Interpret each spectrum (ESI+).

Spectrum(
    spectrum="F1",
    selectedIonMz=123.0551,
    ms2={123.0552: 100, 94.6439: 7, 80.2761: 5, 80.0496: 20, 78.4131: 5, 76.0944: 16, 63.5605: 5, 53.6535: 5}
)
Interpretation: Ion formula C6H7N2O+; adduct and structure open. A better scan would help confirm this. tR 10.7 min. Energy setting: 50.

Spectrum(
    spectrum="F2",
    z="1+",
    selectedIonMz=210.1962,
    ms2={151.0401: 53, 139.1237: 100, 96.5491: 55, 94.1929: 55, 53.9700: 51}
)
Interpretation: Best ion formula, uncertain: C12H24N3+. A better scan would help confirm this. Some main peaks are unassigned, so the spectrum may be mixed. tR 10.7 min. Energy setting: 50.

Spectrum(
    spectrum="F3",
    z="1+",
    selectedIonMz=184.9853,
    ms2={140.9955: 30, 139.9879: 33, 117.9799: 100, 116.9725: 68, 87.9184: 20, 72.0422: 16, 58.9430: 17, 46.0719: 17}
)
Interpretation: Reads as inorganic or metal-containing ion. Estimated probability 0.80. tR 10.7 min. Energy setting: 50.

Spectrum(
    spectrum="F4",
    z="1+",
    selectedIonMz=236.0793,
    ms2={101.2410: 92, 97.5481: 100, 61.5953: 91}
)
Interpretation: Ion formula C9H15KN3O2+; adduct and structure open. This ion alone may not settle the call. Some main peaks are unassigned, so the spectrum may be mixed. tR 10.7 min. Energy setting: 50.

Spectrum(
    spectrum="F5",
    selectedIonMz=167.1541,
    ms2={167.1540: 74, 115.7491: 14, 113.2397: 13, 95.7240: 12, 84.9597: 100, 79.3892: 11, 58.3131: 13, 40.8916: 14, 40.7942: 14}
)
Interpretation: Reads as inorganic or metal-containing ion. A better scan would help confirm this. Estimated probability 0.78. The spectrum may be mixed. tR 10.7 min. Energy setting: 50.

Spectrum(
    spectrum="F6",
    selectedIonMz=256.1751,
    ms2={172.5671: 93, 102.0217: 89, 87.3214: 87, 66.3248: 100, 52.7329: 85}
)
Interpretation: Ion formula C10H26NO6+; adduct and structure open. This ion alone may not settle the call. Some main peaks are unassigned, so the spectrum may be mixed. tR 10.7 min. Energy setting: 50.

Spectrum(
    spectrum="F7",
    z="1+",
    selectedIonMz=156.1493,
    ms2={113.1073: (100, "C6H13N2+ (loss of C2H5N)"), 82.6309: 26, 70.0655: (30, "C4H8N+ (loss of C4H10N2)"), 65.2171: 26, 62.5179: 26, 57.8623: 32}
)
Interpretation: Likely formula C8H17N3 ([M+H]+, ion C8H18N3+). Estimated probability 0.89. tR 10.7 min. Energy setting: 50.

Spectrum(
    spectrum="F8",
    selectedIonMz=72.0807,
    ms2={72.0807: (100, "C4H10N+ (precursor)"), 68.5373: 5, 57.0572: 6, 55.5406: 6, 55.0542: (36, "C4H7+ (loss of NH3)"), 52.1630: 6, 44.0495: (9, "C2H6N+ (loss of C2H4)"), 42.9966: 6}
)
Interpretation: Likely formula C4H9N ([M+H]+, ion C4H10N+). Estimated probability 0.90. tR 10.7 min. Energy setting: 50.
Possible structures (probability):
Pyrrolidine, C1CCNC1 as [M+H]+: 0.21
1-amino-2-methylpropan-2-ol, CC(C)(O)CN as [M+H-H2O]+: 0.05
other: 0.74

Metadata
Acquired on: Thermo Orbitrap Exploris 240
Sample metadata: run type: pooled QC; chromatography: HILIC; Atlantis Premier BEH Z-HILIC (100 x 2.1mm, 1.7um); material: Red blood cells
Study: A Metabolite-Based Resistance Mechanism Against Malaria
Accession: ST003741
